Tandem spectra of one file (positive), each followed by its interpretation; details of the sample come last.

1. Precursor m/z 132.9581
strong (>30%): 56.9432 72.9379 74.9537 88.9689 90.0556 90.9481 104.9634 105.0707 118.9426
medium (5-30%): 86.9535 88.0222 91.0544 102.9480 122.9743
Likely inorganic or metal-containing ion. Observed at 2.3 min. Energy setting: 30.

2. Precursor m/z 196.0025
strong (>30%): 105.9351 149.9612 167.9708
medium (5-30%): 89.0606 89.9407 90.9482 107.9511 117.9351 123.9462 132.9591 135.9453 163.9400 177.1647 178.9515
Likely inorganic or metal-containing ion. Observed at 2.3 min. Energy setting: 30.

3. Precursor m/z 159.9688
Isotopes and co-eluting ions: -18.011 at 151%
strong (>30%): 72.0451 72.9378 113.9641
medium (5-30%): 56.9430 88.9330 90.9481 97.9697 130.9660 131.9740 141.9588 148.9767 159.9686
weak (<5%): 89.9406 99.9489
Likely inorganic or metal-containing ion. Observed at 2.3 min. Energy setting: 30.

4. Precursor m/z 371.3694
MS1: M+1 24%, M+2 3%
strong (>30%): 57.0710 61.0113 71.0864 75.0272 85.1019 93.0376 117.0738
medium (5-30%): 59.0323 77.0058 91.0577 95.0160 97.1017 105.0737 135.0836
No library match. No confident formula. Small ions: 97.1017 C7H13+, 85.1019 C6H13+. Observed at 2.3 min. Energy setting: 30.

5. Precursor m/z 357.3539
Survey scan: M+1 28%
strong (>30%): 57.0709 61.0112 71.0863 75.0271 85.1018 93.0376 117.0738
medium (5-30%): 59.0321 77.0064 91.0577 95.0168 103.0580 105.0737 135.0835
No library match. No confident formula. Small ions: 85.1018 C6H13+, 71.0863 C5H11+. Observed at 2.4 min. Energy setting: 30.

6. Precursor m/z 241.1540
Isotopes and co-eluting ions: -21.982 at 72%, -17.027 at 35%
strong (>30%): 241.1543 [C12H21N2O3+ precursor]
weak (<5%): 57.0709 [C4H9+ (C8H12N2O3 lost)] 69.0707 [C5H9+ (C7H12N2O3 lost)] 81.0708 [C6H9+ (C6H12N2O3 lost)] 83.0863 [C6H11+ (C6H10N2O3 lost)] 84.0448 [C4H6NO+ (C8H15NO2 lost)] 85.0654 [C5H9O+ (C7H12N2O2 lost)] 95.0855 [C7H11+ (C5H10N2O3 lost)] 97.1018 [C7H13+ (C5H8N2O3 lost)] 105.0339 [C7H5O+ (C5H16N2O2 lost)] 109.1015 [C8H13+ (C4H8N2O3 lost)] 121.1012 [C9H13+ (C3H8N2O3 lost)] 123.1180 [C9H15+ (C3H6N2O3 lost)] 143.9460
Tentative composition C12H21N2O3+. Observed at 2.4 min. Energy setting: 30.

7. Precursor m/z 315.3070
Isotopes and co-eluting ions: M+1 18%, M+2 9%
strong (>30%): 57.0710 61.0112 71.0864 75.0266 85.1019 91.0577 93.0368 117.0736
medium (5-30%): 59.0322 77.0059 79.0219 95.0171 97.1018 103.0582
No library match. No confident formula. Small ions: 97.1018 C7H13+, 85.1019 C6H13+. Observed at 2.4 min. Energy setting: 30.

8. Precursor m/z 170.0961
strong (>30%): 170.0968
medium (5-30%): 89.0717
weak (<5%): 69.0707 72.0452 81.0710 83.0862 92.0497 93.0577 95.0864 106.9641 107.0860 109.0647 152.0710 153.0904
Ion formula C12H12N+; adduct and structure open. Observed at 2.4 min. Energy setting: 30.

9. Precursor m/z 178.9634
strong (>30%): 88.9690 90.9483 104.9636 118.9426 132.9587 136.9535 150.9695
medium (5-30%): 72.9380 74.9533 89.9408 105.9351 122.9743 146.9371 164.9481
Likely inorganic or metal-containing ion. Observed at 2.4 min. Energy setting: 30.

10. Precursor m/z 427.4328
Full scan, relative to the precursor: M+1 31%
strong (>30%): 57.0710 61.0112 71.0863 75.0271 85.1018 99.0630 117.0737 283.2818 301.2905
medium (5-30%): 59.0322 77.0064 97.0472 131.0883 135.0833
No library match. No confident formula. Small ions: 85.1018 C6H13+, 71.0863 C5H11+. Observed at 2.4 min. Energy setting: 30.

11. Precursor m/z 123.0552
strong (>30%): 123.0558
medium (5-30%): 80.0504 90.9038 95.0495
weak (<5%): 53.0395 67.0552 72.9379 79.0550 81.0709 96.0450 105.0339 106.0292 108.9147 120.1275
Ion formula C6H7N2O+; adduct and structure open. Observed at 2.4 min. Energy setting: 30.

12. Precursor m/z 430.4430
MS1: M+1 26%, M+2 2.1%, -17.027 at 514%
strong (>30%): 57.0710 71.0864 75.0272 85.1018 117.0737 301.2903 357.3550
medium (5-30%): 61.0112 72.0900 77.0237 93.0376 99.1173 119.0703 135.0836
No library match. No confident formula. Small ions: 119.0703 C5H11O3+, 99.1173 C7H15+, 85.1018 C6H13+, 77.0237 C2H5O3+. Observed at 2.4 min. Energy setting: 30.

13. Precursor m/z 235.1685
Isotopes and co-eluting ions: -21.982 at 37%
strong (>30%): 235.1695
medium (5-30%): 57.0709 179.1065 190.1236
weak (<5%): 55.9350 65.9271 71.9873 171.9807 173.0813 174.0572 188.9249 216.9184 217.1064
Ion formula C15H23O2+; adduct and structure open. A better scan would help confirm this. Observed at 2.4 min. Energy setting: 30.

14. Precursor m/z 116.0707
strong (>30%): 70.0658 [C4H8N+ (CH2O2 lost)] 72.0453 [C3H6NO+ (C2H4O lost)] 88.0763 [C4H10NO+ (CO lost)] 116.0712 [C5H10NO2+ precursor]
medium (5-30%): 84.0448 [C4H6NO+ (CH4O lost)] 84.9605
C5H10NO2+; most likely C5H9NO2 as [M+H]+. No structure assigned. Observed at 2.4 min. Energy setting: 30.

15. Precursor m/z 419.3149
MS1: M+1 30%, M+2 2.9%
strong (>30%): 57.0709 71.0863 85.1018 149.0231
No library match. No confident formula. Small ions: 85.1018 C6H13+, 71.0863 C5H11+. Observed at 2.4 min. Energy setting: 30.

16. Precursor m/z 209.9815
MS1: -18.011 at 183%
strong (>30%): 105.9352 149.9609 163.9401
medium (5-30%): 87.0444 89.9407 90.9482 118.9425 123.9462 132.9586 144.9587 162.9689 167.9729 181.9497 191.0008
Likely inorganic or metal-containing ion. Observed at 2.4 min. Energy setting: 30.

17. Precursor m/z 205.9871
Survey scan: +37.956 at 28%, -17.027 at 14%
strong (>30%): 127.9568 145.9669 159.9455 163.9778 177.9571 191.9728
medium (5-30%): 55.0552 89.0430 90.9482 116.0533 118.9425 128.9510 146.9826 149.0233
Likely inorganic or metal-containing ion. Observed at 2.4 min. Energy setting: 30.

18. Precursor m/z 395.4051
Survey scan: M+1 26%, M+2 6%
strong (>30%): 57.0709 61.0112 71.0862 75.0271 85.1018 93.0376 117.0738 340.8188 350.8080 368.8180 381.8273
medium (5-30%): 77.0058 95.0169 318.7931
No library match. No confident formula. Small ions: 85.1018 C6H13+, 71.0862 C5H11+. Observed at 2.4 min. Energy setting: 30.

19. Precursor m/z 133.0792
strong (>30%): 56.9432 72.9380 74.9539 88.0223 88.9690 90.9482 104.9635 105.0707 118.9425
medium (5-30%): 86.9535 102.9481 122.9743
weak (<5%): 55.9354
Tentative composition C5H13N2S+. Some main peaks are unassigned, so the spectrum may be mixed. The spectrum may be mixed. Observed at 2.4 min. Energy setting: 30.

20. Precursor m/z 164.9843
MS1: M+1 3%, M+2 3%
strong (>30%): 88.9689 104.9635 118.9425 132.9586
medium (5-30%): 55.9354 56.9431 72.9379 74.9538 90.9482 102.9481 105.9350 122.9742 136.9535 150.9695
Likely inorganic or metal-containing ion. Observed at 2.4 min. Energy setting: 30.

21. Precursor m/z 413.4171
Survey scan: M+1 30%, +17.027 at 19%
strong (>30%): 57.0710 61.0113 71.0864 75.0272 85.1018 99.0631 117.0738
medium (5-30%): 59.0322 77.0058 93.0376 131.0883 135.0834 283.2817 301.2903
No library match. No confident formula. Small ions: 85.1018 C6H13+. Observed at 2.5 min. Energy setting: 30.

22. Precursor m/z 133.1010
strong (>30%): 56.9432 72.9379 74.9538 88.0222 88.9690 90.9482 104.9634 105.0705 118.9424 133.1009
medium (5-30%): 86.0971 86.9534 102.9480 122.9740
Likely inorganic or metal-containing ion. Observed at 2.5 min. Energy setting: 30.

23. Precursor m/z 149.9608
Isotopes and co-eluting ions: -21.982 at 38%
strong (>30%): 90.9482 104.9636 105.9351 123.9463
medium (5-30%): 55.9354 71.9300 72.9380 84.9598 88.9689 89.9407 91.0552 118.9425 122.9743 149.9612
Likely inorganic or metal-containing ion. Observed at 2.5 min. Energy setting: 30.

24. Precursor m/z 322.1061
strong (>30%): 156.0649
medium (5-30%): 76.0225 [C2H6NS+] 84.0455 [C4H6NO+] 130.0496 [C5H8NO3+ (C6H12N2O3S lost)] 162.0226 [C5H8NO3S+ (C6H12N2O3 lost)] 173.0914 174.0764 [C7H12NO4+ (C4H8N2O2S lost)] 176.0385 [C6H10NO3S+ (C5H10N2O3 lost)] 179.0495 [C5H11N2O3S+ (C6H9NO3 lost)] 184.0606 [C8H10NO4+ (C3H10N2O2S lost)] 193.0658 [C6H13N2O3S+ (C5H7NO3 lost)] 207.0055 212.0565 [C9H10NO5+ (C2H10N2OS lost)] 247.0756 [C9H15N2O4S+ (C2H5NO2 lost)]
C11H20N3O6S+; most likely C11H19N3O6S as [M+H]+. No structure assigned. Observed at 2.5 min. Energy setting: 30.
Possible structures for C11H19N3O6S [M+H]+ (probability): CC(NC(CCC(N)=O)C(=O)O)C(=O)NC(CS)C(=O)O (in silico) (0.19); something else (0.81)

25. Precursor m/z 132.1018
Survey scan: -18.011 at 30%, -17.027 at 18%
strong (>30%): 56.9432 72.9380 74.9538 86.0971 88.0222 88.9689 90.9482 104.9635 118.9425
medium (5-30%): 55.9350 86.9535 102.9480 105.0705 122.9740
Ion formula C6H14NO2+; adduct and structure open. May be an in-source fragment. Some main peaks are unassigned, so the spectrum may be mixed. Observed at 2.5 min. Energy setting: 30.

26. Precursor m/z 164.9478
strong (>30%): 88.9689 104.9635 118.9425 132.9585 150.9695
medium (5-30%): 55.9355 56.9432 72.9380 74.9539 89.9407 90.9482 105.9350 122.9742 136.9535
Reads as iron adduct ion (FeC2H5O5+). Observed at 2.5 min. Energy setting: 30.

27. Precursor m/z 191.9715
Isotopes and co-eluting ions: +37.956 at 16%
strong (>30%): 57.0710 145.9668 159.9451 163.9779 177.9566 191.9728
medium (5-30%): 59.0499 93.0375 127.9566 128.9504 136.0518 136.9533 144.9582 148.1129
Likely inorganic or metal-containing ion. Observed at 2.5 min. Energy setting: 30.

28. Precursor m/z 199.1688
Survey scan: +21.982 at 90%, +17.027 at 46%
strong (>30%): 69.0707 [C5H9+ (C7H14O2 lost)] 74.0971 100.0760 111.1176 [C8H15+ (C4H8O2 lost)]
medium (5-30%): 71.0500 [C4H7O+ (C8H16O lost)] 81.0708 [C6H9+ (C6H14O2 lost)] 83.0863 [C6H11+ (C6H12O2 lost)] 95.0863 [C7H11+ (C5H12O2 lost)] 97.1018 [C7H13+ (C5H10O2 lost)] 107.0860 [C8H11+ (C4H12O2 lost)] 121.1012 [C9H13+ (C3H10O2 lost)] 163.1486 [C12H19+ (2 H2O lost)] 170.9140 188.9249
C12H23O2+; most likely C12H22O2 as [M+H]+. No structure assigned. Observed at 2.5 min. Energy setting: 30.

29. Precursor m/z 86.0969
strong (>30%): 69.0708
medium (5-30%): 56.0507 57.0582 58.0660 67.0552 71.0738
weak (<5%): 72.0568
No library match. No confident formula. Neutral losses: NH3 to 69.0708, C2H4 to 58.0660. Observed at 2.5 min. Energy setting: 30.

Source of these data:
Source: Homo sapiens
MS platform: Agilent 6545 QTOF
This injection: genotype: control (empty vector); extract: 80% methanol; material: breast cancer cells; strain: MDA-MB-231; chromatography: Reversed phase; Agilent InfityLab Poroshell 120 SB-C18 (100 x 2.1mm, 2.7um)
Data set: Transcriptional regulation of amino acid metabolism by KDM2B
